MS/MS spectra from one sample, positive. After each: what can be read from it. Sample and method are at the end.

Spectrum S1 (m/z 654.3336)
- very strong (>60%): 637.3051 [C33H51O8P2+] / 581.2448 [C29H43O8P2+]
- strong (25-60%): 638.3068 / 582.2427 / 525.1780 [C25H35O8P2+]
- medium (5-25%): 639.3077 / 581.3773 / 526.1754 [C24H34NO8P2+] / 393.1200 [C16H27O7P2+] / 393.0880 / 343.1446 / 339.1719 / 282.2805 [C18H36NO+] / 264.2779 / 250.7603 / 242.2960 / 201.1607 / 141.0773
Annotation: Tentative composition C33H54NO8P2+. The call may need more than this one scan. Retention time: 519 s.

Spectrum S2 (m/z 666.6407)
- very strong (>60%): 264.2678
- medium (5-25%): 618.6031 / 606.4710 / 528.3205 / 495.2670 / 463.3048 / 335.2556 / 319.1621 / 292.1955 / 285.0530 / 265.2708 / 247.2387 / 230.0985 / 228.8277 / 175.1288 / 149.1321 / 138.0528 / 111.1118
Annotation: Tentative composition C42H84NO4+. Some main peaks are unassigned, so the spectrum may be mixed. Retention time: 526 s.

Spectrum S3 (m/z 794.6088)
- very strong (>60%): 184.0731
- medium (5-25%): 794.6066 [C46H85NO7P+ precursor] / 792.5924 / 756.5521 / 735.5216 / 731.4915 / 607.5574 / 606.5509 / 605.5488 [C39H73O4+] / 587.5432 / 360.3188 / 266.1645 / 250.1804 [C15H24NO2+] / 236.1620 [C14H22NO2+] / 186.0795 / 185.0774 / 146.9798 / 86.0948 [C5H12N+]
Annotation: Tentatively the lipid PC O-38:5 (C46H84NO7P, [M+H]+). Retention time: 542 s.

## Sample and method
Species named by the depositors: Homo sapiens
MS platform: maXis
Preparation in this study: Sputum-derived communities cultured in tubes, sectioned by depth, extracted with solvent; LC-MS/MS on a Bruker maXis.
Sample metadata: material: sputum culture section
Study: 3D WinCF Tubes
MassIVE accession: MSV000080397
